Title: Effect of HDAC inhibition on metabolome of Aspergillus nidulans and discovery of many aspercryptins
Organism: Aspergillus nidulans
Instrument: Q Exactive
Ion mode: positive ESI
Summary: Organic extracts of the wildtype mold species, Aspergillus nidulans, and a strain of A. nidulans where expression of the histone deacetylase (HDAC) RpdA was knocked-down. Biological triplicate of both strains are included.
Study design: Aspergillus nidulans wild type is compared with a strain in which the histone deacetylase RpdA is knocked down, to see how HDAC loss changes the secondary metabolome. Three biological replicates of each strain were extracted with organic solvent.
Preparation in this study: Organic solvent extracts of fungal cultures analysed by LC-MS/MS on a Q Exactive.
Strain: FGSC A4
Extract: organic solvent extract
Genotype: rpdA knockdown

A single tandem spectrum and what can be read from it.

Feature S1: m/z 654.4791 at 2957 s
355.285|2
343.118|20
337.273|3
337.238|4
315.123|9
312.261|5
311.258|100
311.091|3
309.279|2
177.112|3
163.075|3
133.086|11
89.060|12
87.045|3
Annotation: Ranked ion formulas (unconfirmed): C33H68NO11+ (score 0.53, explains 92%). The first would be C33H64O11 as [M+NH4]+. Fragments with one fitting formula: 89.060 C4H9O2+.
